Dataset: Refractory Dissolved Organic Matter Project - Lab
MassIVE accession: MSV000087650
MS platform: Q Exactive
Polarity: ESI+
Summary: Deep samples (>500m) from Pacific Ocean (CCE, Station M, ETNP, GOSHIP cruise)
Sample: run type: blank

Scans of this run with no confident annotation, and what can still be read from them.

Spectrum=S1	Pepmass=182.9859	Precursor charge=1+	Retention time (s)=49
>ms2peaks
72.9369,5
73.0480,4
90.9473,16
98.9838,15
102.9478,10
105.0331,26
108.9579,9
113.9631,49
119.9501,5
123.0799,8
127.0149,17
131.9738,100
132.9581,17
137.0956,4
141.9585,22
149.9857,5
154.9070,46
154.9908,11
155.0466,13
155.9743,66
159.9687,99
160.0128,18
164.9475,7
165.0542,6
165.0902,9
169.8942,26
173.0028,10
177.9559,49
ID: Reads as inorganic or metal-containing ion.

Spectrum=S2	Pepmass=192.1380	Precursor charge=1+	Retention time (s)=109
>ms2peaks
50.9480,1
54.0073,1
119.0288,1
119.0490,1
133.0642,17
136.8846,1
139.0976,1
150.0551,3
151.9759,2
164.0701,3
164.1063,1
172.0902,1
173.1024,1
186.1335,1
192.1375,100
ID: Ion formula probably C12H18NO+.
Annotated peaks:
119.0490 C8H7O+ (loss of C4H11N)
133.0642 C9H9O+ (loss of C3H9N)
164.1063 C10H14NO+ (loss of C2H4)
192.1375 precursor

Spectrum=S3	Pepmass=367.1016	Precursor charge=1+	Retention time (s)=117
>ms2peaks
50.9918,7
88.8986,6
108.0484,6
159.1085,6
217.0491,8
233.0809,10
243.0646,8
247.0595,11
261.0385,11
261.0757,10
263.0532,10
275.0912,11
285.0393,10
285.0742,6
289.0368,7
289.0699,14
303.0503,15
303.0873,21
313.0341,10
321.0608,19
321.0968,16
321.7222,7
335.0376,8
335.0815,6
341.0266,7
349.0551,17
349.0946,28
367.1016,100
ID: Ion formula probably C17H19O9+.

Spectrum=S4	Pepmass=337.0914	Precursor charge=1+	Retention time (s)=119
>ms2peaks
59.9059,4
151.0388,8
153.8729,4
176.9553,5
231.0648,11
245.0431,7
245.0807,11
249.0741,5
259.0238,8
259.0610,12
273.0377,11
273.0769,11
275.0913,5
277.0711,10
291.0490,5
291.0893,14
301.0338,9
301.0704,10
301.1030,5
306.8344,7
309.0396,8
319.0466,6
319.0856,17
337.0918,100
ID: Ion formula C16H17O8+; adduct and structure open.

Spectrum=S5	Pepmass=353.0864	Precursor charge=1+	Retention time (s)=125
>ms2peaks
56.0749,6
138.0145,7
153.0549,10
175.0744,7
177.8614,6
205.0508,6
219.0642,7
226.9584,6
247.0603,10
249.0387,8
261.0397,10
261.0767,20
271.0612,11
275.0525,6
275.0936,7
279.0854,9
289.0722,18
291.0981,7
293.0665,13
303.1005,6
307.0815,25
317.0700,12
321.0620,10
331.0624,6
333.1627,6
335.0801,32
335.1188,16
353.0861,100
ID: Ion formula probably C16H17O9+.

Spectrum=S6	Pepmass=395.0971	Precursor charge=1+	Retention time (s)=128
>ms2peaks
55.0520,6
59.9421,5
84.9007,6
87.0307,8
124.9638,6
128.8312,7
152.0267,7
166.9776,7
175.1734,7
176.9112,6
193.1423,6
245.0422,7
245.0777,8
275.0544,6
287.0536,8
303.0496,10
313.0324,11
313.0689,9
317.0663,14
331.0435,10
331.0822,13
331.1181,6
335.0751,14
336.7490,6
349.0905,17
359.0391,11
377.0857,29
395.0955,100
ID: Neutral losses: H2O to 377.0857, CH2O2 to 349.0905, C2H4O2 to 335.0751. No formula scored well. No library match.

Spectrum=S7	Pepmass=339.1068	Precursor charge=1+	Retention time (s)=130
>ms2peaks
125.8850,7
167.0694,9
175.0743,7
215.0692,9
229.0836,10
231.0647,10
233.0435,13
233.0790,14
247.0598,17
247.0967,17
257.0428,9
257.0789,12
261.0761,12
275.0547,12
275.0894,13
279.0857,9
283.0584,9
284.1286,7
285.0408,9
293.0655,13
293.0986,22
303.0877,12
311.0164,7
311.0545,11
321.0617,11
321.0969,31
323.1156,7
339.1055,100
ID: Ion formula C16H19O8+; adduct and structure open.

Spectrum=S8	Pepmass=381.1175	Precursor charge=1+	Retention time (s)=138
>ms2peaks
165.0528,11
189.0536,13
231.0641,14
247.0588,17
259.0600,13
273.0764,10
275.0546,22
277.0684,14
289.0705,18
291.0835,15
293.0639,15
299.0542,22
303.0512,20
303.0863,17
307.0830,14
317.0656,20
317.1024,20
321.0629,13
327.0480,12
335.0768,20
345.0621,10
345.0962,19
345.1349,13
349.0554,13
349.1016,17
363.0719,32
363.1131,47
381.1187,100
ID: Ion formula probably C18H21O9+.

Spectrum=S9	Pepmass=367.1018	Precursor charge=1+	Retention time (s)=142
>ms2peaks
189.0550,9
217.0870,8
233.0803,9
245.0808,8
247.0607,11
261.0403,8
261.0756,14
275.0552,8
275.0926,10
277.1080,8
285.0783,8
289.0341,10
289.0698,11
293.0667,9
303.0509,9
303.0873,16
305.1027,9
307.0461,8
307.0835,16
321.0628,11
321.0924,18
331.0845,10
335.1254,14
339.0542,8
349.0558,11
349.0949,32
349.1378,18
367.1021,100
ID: Ion formula probably C17H19O9+.

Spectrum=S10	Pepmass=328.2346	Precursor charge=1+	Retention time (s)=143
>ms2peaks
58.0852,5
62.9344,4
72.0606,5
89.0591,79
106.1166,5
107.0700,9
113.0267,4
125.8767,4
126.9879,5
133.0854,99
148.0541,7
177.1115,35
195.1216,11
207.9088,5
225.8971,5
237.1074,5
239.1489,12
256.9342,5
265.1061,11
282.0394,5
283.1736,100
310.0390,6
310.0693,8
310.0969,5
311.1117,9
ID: Low-mass fragments fit 107.0700 C4H11O3+, 89.0591 C4H9O2+. No formula scored well. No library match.

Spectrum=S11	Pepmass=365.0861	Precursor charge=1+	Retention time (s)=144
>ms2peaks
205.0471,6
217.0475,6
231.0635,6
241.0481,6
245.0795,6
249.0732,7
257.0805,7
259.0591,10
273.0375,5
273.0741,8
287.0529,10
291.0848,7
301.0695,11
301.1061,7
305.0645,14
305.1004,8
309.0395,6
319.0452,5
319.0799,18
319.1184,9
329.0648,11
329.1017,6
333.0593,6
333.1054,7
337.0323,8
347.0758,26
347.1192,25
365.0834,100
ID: Neutral losses: H2O to 347.0758, CH2O2 to 319.0799, C2H4O2 to 305.0645, CH2O2 + H2O to 301.0695. No formula scored well. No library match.

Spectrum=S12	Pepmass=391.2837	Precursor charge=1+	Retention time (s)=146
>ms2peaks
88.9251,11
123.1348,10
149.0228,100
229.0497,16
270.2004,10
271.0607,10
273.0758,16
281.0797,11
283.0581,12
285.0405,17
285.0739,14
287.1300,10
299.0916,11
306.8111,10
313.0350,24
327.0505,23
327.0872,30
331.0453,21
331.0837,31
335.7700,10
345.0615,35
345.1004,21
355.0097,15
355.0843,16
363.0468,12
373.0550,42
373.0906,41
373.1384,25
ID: Likely formula C24H38O4 ([M+H]+, ion C24H39O4+).

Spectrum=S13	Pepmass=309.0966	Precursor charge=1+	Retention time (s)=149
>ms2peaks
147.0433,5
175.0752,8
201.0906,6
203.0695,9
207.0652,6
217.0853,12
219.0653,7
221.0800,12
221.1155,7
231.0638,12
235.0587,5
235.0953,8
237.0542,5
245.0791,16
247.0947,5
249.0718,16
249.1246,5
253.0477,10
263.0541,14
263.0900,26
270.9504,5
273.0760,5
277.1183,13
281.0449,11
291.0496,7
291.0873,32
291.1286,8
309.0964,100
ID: Neutral losses: CH2O2 to 263.0900, C2H6O to 263.0541, CH2O2 + H2O to 245.0791, C2H2O3 to 235.0953. No formula scored well. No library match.

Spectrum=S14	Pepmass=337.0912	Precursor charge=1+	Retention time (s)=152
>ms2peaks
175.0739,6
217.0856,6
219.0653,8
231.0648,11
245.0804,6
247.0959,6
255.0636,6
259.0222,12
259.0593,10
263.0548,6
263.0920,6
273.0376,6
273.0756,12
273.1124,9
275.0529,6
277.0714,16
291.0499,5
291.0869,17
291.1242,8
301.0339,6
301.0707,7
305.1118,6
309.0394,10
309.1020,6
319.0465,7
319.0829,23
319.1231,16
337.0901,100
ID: Ion formula probably C16H17O8+.

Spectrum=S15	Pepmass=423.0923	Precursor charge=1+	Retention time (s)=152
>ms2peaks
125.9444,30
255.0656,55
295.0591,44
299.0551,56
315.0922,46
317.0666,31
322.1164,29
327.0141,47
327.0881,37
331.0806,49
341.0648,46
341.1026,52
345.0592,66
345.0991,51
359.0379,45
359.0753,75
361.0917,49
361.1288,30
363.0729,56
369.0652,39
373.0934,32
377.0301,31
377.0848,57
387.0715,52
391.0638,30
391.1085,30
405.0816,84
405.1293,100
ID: Neutral losses: H2O to 405.0816, CH2O2 to 377.0848, CH2O2 + H2O to 359.0753. No formula scored well. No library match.

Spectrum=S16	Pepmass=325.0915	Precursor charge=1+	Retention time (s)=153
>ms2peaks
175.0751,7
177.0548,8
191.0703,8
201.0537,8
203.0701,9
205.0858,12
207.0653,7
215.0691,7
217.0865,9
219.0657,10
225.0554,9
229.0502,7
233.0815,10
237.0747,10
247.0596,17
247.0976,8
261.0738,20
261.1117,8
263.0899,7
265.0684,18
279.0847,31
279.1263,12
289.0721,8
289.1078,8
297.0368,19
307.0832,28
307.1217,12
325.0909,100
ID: Ion formula C15H17O8+; adduct and structure open.

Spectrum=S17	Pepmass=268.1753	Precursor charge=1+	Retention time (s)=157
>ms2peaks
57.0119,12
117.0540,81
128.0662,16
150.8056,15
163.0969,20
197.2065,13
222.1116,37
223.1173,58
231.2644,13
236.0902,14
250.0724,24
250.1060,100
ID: Neutral losses: C2H7N to 223.1173. Low-mass fragments fit 163.0969 C8H11N4+. No formula scored well. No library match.

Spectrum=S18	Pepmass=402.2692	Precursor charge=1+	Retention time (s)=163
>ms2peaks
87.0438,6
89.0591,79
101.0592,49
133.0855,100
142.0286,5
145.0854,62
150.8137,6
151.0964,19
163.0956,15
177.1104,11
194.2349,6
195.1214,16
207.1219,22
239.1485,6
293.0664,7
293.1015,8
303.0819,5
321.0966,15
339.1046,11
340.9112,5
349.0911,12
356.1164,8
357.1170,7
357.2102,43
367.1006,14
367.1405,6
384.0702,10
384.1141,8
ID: Likely formula C17H36O9 ([M+NH4]+, ion C17H40NO9+).
Annotated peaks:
87.0438 C4H7O2+
89.0591 C4H9O2+
101.0592 C5H9O2+
133.0855 C6H13O3+
145.0854 C7H13O3+
151.0964 C6H15O4+
163.0956 C7H15O4+
177.1104 C8H17O4+
195.1214 C8H19O5+
207.1219 C9H19O5+
239.1485 C10H23O6+
357.2102 C15H33O9+ (loss of C2H7N)

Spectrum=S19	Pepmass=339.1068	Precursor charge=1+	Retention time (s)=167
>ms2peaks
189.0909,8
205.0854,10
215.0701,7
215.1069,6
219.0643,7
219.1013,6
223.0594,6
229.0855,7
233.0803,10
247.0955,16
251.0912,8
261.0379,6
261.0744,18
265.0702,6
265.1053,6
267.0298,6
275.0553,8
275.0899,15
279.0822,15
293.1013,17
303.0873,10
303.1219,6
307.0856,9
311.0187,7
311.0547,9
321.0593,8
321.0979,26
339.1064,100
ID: Ion formula C16H19O8+; adduct and structure open.
Annotated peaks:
189.0909 C12H13O2+
205.0854 C12H13O3+
215.0701 C13H11O3+
219.0643 C12H11O4+
219.1013 C13H15O3+
223.0594 C11H11O5+
229.0855 C14H13O3+
233.0803 C13H13O4+
247.0955 C14H15O4+ (loss of C2H4O4)
251.0912 C13H15O5+ (loss of C3H4O3)
261.0379 C13H9O6+ (loss of C3H10O2)
261.0744 C14H13O5+ (loss of C2H6O3)
265.0702 C13H13O6+ (loss of C3H6O2)
265.1053 C14H17O5+ (loss of C2H2O3)
275.0899 C15H15O5+ (loss of CH2O2 + H2O)
293.1013 C15H17O6+ (loss of CH2O2)
339.1064 precursor
